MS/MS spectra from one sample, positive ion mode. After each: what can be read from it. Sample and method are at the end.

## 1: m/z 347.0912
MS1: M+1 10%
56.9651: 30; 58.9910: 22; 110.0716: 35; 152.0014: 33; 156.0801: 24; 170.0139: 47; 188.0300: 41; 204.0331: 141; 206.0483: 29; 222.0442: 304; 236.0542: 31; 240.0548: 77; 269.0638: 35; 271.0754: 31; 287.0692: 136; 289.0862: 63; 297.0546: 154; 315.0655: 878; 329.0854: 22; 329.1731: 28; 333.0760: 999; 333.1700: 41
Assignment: Reads as metal adduct ion. Retention time: 430 s. Collision energy 32.

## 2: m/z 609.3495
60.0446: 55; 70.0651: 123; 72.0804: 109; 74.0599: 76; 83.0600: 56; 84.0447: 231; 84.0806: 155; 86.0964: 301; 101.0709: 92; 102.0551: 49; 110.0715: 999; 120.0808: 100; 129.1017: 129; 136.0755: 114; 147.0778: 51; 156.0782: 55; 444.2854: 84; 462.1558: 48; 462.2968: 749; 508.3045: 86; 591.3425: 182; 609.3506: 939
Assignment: Tentative formulas, best first: C30H49N4O9+ (92% of fragment height). The first would be C30H48N4O9 as [M+H]+. Assuming C30H49N4O9+: assigned ions: 462.2968 C25H40N3O5+, 444.2854 C25H38N3O4+, 136.0755 C8H10NO+, 129.1017 C6H13N2O+, 120.0808 C8H10N+, 110.0715 C5H8N3+, 102.0551 C4H8NO2+, 101.0709 C4H9N2O+, 86.0964 C5H12N+, 84.0806 C5H10N+, 84.0447 C4H6NO+, 83.0600 C4H7N2+, 74.0599 C3H8NO+, 72.0804 C4H10N+, 70.0651 C4H8N+, 60.0446 C2H6NO+. The spectrum may be mixed. Retention time: 432 s. Collision energy 32.

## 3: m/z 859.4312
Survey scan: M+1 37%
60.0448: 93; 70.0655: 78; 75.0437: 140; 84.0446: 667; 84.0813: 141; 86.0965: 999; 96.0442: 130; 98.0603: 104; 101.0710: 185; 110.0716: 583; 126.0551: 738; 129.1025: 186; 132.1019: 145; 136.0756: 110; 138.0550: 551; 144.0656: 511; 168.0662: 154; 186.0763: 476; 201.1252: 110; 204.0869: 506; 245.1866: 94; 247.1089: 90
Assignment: Small ions: 168.0662 C8H10NO3+, 144.0656 C6H10NO3+, 138.0550 C7H8NO2+, 136.0756 C8H10NO+, 132.1019 C6H14NO2+, 129.1025 C6H13N2O+, 126.0551 C6H8NO2+, 110.0716 C5H8N3+, 101.0710 C4H9N2O+, 98.0603 C5H8NO+, 96.0442 C5H6NO+, 86.0965 C5H12N+, 84.0813 C5H10N+, 84.0446 C4H6NO+, 75.0437 C3H7O2+, 70.0655 C4H8N+, 60.0448 C2H6NO+. Possible markers: 110.0716 (histidine immonium), 86.0965 (leucine or isoleucine immonium), 84.0446 (glutamate or glutamine fragment). Retention time: 433 s. Collision energy 32.

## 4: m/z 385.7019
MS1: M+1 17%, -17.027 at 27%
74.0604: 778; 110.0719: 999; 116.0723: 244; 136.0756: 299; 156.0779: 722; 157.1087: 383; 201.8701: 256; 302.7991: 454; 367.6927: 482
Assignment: Precursor loses H2O to 367.6927. Small ions: 157.1087 C6H13N4O+, 136.0756 C8H10NO+, 74.0604 C3H8NO+. Possible markers: 136.0756 (tyrosine immonium). Retention time: 433 s. Collision energy 32.

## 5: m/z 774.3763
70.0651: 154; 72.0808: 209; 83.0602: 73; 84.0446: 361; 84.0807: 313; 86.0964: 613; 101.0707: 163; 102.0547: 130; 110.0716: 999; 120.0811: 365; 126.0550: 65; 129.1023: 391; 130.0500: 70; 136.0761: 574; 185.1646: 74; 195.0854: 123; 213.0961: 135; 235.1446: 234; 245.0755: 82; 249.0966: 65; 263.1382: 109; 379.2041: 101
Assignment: Small ions: 136.0761 C8H10NO+, 130.0500 C5H8NO3+, 129.1023 C6H13N2O+, 126.0550 C6H8NO2+, 120.0811 C8H10N+, 110.0716 C5H8N3+, 102.0547 C4H8NO2+, 101.0707 C4H9N2O+, 86.0964 C5H12N+, 84.0807 C5H10N+, 84.0446 C4H6NO+, 83.0602 C4H7N2+, 72.0808 C4H10N+, 70.0651 C4H8N+. Possible markers: 136.0761 (tyrosine immonium), 120.0811 (phenylalanine immonium), 110.0716 (histidine immonium). The spectrum may be mixed. Retention time: 433 s. Collision energy 32.

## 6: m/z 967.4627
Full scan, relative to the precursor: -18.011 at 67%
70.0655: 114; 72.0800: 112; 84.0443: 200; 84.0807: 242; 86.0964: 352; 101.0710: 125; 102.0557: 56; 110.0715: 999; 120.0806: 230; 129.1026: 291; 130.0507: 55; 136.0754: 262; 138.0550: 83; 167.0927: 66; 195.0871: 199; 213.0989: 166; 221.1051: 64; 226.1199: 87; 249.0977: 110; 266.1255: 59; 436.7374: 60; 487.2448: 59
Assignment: Small ions: 167.0927 C7H11N4O+, 138.0550 C7H8NO2+, 136.0754 C8H10NO+, 129.1026 C6H13N2O+, 120.0806 C8H10N+, 110.0715 C5H8N3+, 101.0710 C4H9N2O+, 86.0964 C5H12N+, 84.0807 C5H10N+, 84.0443 C4H6NO+, 70.0655 C4H8N+. Possible markers: 136.0754 (tyrosine immonium), 120.0806 (phenylalanine immonium), 110.0715 (histidine immonium). Retention time: 434 s. Collision energy 32.

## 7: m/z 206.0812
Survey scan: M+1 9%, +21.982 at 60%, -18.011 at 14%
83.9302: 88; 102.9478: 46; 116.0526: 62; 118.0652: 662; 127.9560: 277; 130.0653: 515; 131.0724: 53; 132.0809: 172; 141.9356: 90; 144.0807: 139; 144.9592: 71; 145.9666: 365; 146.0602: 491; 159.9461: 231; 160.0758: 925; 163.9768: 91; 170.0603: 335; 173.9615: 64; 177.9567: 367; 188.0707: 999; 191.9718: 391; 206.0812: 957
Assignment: [M+H]+ of C11H11NO3, probably Indolelactic acid, O=C(O)C(O)Cc1c[nH]c2ccccc12. Likely class: Indoles and derivatives. Retention time: 434 s. Collision energy 32.
Fragment ions: 118.0652 C8H8N+ loss of C3H4O3 | 130.0653 C9H8N+ indolylmethyl (quinolinium) | 132.0809 C9H10N+ loss of C2H2O3 | 144.0807 C10H10N+ loss of CH2O3 | 146.0602 C9H8NO+ loss of C2H4O2 | 160.0758 C10H10NO+ loss of CH2O2 | 170.0603 C11H8NO+ loss of 2 H2O | 188.0707 C11H10NO2+ loss of H2O | 206.0812 precursor
Ranked candidates for C11H11NO3 [M+H]+: Indolelactic acid, O=C(O)C(O)Cc1c[nH]c2ccccc12, p=0.85 | something else, p=0.15

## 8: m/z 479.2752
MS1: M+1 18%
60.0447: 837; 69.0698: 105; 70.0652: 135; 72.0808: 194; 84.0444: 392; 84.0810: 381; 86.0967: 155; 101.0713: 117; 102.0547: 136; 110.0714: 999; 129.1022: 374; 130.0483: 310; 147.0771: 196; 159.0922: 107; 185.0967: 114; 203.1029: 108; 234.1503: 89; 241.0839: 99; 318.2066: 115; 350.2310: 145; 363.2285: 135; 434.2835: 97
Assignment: Ion formula probably C25H39N2O7+. This scan alone may not settle the call. Retention time: 436 s. Collision energy 32.
Fragment ions: 60.0447 C2H6NO+ | 69.0698 C5H9+ | 70.0652 C4H8N+ | 72.0808 C4H10N+ | 84.0444 C4H6NO+ | 84.0810 C5H10N+ | 86.0967 C5H12N+ | 101.0713 C4H9N2O+ | 102.0547 C4H8NO2+ | 129.1022 C6H13N2O+ | 147.0771 C5H11N2O3+ | 159.0922 C10H11N2+ | 185.0967 C13H13O+ | 203.1029 C8H15N2O4+ | 318.2066 C19H28NO3+ | 363.2285 C20H31N2O4+

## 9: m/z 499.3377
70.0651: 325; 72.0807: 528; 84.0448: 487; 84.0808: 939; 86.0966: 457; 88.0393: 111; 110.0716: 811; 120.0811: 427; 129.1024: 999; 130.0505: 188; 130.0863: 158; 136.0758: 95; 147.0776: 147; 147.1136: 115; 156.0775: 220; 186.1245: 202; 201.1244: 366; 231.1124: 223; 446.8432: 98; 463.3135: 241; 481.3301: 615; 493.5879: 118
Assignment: Small ions: 136.0758 C8H10NO+, 130.0863 C6H12NO2+, 130.0505 C5H8NO3+, 129.1024 C6H13N2O+, 120.0811 C8H10N+, 110.0716 C5H8N3+, 88.0393 C3H6NO2+, 86.0966 C5H12N+, 84.0808 C5H10N+, 84.0448 C4H6NO+, 72.0807 C4H10N+, 70.0651 C4H8N+. Possible markers: 120.0811 (phenylalanine immonium), 110.0716 (histidine immonium), 86.0966 (leucine or isoleucine immonium). The spectrum may be mixed. Retention time: 438 s. Collision energy 32.

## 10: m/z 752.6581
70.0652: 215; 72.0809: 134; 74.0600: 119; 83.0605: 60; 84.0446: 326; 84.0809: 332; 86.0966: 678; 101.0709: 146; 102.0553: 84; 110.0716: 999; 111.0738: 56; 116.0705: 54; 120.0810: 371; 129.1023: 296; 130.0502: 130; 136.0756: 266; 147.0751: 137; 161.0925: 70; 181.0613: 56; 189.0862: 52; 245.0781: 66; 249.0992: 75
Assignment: Small ions: 161.0925 C6H13N2O3+, 136.0756 C8H10NO+, 130.0502 C5H8NO3+, 129.1023 C6H13N2O+, 120.0810 C8H10N+, 116.0705 C5H10NO2+, 110.0716 C5H8N3+, 102.0553 C4H8NO2+, 101.0709 C4H9N2O+, 86.0966 C5H12N+, 84.0809 C5H10N+, 84.0446 C4H6NO+, 83.0605 C4H7N2+, 74.0600 C3H8NO+, 72.0809 C4H10N+, 70.0652 C4H8N+. Possible markers: 136.0756 (tyrosine immonium), 120.0810 (phenylalanine immonium), 110.0716 (histidine immonium). The spectrum may be mixed. Retention time: 438 s. Collision energy 32.

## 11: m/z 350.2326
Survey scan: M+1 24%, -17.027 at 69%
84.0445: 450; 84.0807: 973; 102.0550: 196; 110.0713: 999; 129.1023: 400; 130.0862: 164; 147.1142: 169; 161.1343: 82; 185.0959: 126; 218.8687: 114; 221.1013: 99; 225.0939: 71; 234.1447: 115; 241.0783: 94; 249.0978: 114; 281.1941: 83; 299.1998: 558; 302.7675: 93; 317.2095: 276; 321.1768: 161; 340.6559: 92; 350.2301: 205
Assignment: Ion formula probably C20H32NO4+. Retention time: 440 s. Collision energy 32.

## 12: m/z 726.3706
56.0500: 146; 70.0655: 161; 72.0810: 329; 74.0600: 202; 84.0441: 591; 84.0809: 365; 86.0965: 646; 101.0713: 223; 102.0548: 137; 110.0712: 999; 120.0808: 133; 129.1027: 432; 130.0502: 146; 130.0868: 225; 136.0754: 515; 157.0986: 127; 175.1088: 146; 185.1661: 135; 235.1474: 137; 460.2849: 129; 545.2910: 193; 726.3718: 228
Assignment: Small ions: 136.0754 C8H10NO+, 130.0868 C6H12NO2+, 130.0502 C5H8NO3+, 129.1027 C6H13N2O+, 120.0808 C8H10N+, 110.0712 C5H8N3+, 102.0548 C4H8NO2+, 101.0713 C4H9N2O+, 86.0965 C5H12N+, 84.0809 C5H10N+, 84.0441 C4H6NO+, 74.0600 C3H8NO+, 72.0810 C4H10N+, 70.0655 C4H8N+, 56.0500 C3H6N+. Possible markers: 136.0754 (tyrosine immonium), 110.0712 (histidine immonium), 86.0965 (leucine or isoleucine immonium). Tentative formulas, best first: C37H52N5O10+ (89% of fragment height). The spectrum may be mixed. Retention time: 440 s. Collision energy 32.

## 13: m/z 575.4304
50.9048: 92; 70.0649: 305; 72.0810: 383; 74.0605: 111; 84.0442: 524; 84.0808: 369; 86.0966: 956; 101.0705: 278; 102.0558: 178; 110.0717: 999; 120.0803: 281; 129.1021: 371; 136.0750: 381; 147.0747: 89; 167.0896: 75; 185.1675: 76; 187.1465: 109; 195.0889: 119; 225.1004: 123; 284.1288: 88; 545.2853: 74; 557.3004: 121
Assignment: Small ions: 129.1021 C6H13N2O+, 120.0803 C8H10N+, 110.0717 C5H8N3+, 101.0705 C4H9N2O+, 86.0966 C5H12N+, 84.0808 C5H10N+, 84.0442 C4H6NO+, 74.0605 C3H8NO+, 72.0810 C4H10N+, 70.0649 C4H8N+. Possible markers: 120.0803 (phenylalanine immonium), 110.0717 (histidine immonium), 86.0966 (leucine or isoleucine immonium). The spectrum may be mixed. Retention time: 440 s. Collision energy 32.

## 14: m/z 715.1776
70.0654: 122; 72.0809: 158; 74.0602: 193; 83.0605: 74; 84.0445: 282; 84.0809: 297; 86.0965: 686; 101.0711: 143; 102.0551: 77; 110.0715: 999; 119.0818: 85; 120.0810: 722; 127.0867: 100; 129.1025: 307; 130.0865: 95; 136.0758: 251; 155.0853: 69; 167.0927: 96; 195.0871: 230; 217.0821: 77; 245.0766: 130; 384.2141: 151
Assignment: Small ions: 167.0927 C7H11N4O+, 155.0853 C12H11+, 136.0758 C8H10NO+, 130.0865 C6H12NO2+, 129.1025 C6H13N2O+, 127.0867 C6H11N2O+, 120.0810 C8H10N+, 119.0818 C4H11N2O2+, 110.0715 C5H8N3+, 102.0551 C4H8NO2+, 101.0711 C4H9N2O+, 86.0965 C5H12N+, 84.0809 C5H10N+, 84.0445 C4H6NO+, 83.0605 C4H7N2+, 74.0602 C3H8NO+, 72.0809 C4H10N+, 70.0654 C4H8N+. Possible markers: 136.0758 (tyrosine immonium), 120.0810 (phenylalanine immonium), 110.0715 (histidine immonium). The spectrum may be mixed. Retention time: 446 s. Collision energy 32.

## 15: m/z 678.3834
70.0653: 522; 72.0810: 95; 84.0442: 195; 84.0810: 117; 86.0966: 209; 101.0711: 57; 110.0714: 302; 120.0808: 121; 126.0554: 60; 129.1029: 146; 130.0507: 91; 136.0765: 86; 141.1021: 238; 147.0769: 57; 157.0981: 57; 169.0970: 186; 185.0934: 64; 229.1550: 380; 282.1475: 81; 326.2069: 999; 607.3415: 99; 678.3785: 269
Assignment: Small ions: 169.0970 C8H13N2O2+, 147.0769 C5H11N2O3+, 141.1021 C7H13N2O+, 129.1029 C6H13N2O+, 126.0554 C6H8NO2+, 120.0808 C8H10N+, 110.0714 C5H8N3+, 101.0711 C4H9N2O+, 86.0966 C5H12N+, 84.0810 C5H10N+, 84.0442 C4H6NO+, 72.0810 C4H10N+, 70.0653 C4H8N+. Possible markers: 110.0714 (histidine immonium), 86.0966 (leucine or isoleucine immonium), 84.0442 (glutamate or glutamine fragment). The spectrum may be mixed. Retention time: 446 s. Collision energy 32.

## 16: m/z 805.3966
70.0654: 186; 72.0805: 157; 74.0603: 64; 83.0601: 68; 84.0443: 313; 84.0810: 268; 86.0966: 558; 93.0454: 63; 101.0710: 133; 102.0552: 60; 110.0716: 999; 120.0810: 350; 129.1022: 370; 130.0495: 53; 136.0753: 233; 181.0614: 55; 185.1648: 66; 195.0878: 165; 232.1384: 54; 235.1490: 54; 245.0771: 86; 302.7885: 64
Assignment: Small ions: 130.0495 C5H8NO3+, 129.1022 C6H13N2O+, 120.0810 C8H10N+, 110.0716 C5H8N3+, 102.0552 C4H8NO2+, 101.0710 C4H9N2O+, 93.0454 C5H5N2+, 86.0966 C5H12N+, 84.0810 C5H10N+, 84.0443 C4H6NO+, 83.0601 C4H7N2+, 74.0603 C3H8NO+, 72.0805 C4H10N+, 70.0654 C4H8N+. Possible markers: 120.0810 (phenylalanine immonium), 110.0716 (histidine immonium), 86.0966 (leucine or isoleucine immonium). The spectrum may be mixed. Retention time: 447 s. Collision energy 32.

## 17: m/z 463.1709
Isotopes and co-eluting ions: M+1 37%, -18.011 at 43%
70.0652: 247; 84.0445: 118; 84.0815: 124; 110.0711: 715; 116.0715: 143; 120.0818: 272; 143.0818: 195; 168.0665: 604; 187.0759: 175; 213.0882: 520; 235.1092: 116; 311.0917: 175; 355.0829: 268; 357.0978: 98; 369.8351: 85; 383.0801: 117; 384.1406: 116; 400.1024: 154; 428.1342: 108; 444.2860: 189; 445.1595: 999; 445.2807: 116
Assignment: Precursor loses H2O to 445.1595, H2O + NH3 to 428.1342. Small ions: 143.0818 C6H11N2O2+, 110.0711 C5H8N3+, 84.0445 C4H6NO+, 70.0652 C4H8N+. Possible markers: 110.0711 (histidine immonium), 70.0652 (proline immonium). Retention time: 447 s. Collision energy 32.

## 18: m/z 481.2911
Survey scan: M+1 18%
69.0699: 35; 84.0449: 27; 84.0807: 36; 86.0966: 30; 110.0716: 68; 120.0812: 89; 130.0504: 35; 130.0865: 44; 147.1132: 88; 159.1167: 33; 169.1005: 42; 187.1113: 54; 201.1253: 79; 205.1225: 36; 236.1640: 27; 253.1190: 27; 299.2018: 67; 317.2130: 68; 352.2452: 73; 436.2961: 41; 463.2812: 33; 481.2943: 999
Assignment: Precursor loses H2O to 463.2812. Small ions: 159.1167 C12H15+, 147.1132 C6H15N2O2+, 130.0865 C6H12NO2+, 130.0504 C5H8NO3+, 120.0812 C8H10N+, 110.0716 C5H8N3+, 86.0966 C5H12N+, 84.0807 C5H10N+, 84.0449 C4H6NO+, 69.0699 C5H9+. Possible markers: 120.0812 (phenylalanine immonium), 110.0716 (histidine immonium), 86.0966 (leucine or isoleucine immonium). Retention time: 448 s. Collision energy 32.

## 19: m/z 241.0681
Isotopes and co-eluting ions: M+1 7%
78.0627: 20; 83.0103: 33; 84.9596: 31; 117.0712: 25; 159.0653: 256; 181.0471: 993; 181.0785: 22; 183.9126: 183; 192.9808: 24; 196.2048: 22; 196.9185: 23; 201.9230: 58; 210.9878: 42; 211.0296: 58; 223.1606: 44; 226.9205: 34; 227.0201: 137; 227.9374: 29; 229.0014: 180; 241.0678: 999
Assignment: [M+Na]+ of C9H14O6, probably triacetin, CC(=O)OCC(COC(C)=O)OC(C)=O. Retention time: 450 s. Collision energy 32.
Fragment ions: 159.0653 C7H11O4+ loss of C2H3NaO2 | 181.0471 C7H10NaO4+ loss of C2H4O2 | 241.0678 precursor
Ranked candidates for C9H14O6 [M+Na]+: triacetin, CC(=O)OCC(COC(C)=O)OC(C)=O, p=0.71 | 1,1-diacetyloxypropan-2-yl acetate, CC(=O)OC(C)C(OC(C)=O)OC(C)=O, p=0.08 | something else, p=0.21

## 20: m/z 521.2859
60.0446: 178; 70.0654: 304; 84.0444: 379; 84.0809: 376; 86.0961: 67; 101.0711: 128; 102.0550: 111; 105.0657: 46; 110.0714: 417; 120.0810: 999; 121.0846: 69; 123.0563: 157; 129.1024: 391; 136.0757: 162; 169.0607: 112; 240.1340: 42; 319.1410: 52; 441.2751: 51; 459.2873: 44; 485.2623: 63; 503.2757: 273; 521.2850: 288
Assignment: Ion formula probably C27H41N2O8+. Another ion of the same compound would help confirm this. The spectrum may be mixed. Retention time: 450 s. Collision energy 32.
Fragment ions: 60.0446 C2H6NO+ | 70.0654 C4H8N+ | 84.0444 C4H6NO+ | 84.0809 C5H10N+ | 86.0961 C5H12N+ | 101.0711 C4H9N2O+ | 102.0550 C4H8NO2+ | 105.0657 C3H9N2O2+ | 120.0810 C8H10N+ | 123.0563 C6H7N2O+ | 129.1024 C6H13N2O+ | 136.0757 C8H10NO+ | 169.0607 C7H9N2O3+ | 441.2751 C26H37N2O4+ loss of CH4O4 | 459.2873 C26H39N2O5+ loss of CH2O3 | 503.2757 C27H39N2O7+ loss of H2O | 521.2850 precursor

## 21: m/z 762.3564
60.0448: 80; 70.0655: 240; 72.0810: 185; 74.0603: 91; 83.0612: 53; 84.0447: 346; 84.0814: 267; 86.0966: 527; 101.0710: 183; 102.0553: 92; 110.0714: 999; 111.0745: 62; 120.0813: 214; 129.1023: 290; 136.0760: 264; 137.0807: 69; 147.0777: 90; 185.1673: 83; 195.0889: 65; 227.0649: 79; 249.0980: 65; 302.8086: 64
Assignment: Small ions: 136.0760 C8H10NO+, 129.1023 C6H13N2O+, 120.0813 C8H10N+, 110.0714 C5H8N3+, 102.0553 C4H8NO2+, 101.0710 C4H9N2O+, 86.0966 C5H12N+, 84.0814 C5H10N+, 84.0447 C4H6NO+, 74.0603 C3H8NO+, 72.0810 C4H10N+, 70.0655 C4H8N+, 60.0448 C2H6NO+. Possible markers: 136.0760 (tyrosine immonium), 120.0813 (phenylalanine immonium), 110.0714 (histidine immonium). The spectrum may be mixed. Retention time: 451 s. Collision energy 32.

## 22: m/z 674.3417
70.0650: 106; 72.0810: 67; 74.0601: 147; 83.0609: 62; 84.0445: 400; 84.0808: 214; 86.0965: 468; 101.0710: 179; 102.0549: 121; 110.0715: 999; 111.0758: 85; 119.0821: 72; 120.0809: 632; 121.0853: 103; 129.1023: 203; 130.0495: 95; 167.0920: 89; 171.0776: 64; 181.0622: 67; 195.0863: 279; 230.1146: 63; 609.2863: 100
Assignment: Small ions: 130.0495 C5H8NO3+, 129.1023 C6H13N2O+, 120.0809 C8H10N+, 119.0821 C4H11N2O2+, 110.0715 C5H8N3+, 102.0549 C4H8NO2+, 101.0710 C4H9N2O+, 86.0965 C5H12N+, 84.0808 C5H10N+, 84.0445 C4H6NO+, 83.0609 C4H7N2+, 74.0601 C3H8NO+, 72.0810 C4H10N+, 70.0650 C4H8N+. Possible markers: 120.0809 (phenylalanine immonium), 110.0715 (histidine immonium), 86.0965 (leucine or isoleucine immonium). Tentative formulas, best first: C36H49N3NaO8+ (93% of fragment height). The spectrum may be mixed. Retention time: 451 s. Collision energy 32.

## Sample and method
Species: Homo sapiens
Instrument: Thermo Q Exactive HF-X Orbitrap
Sample: material: seminal plasma; birth outcome: Live birth; clinical group: normal semen quality; seminal quality: NSQ
Project: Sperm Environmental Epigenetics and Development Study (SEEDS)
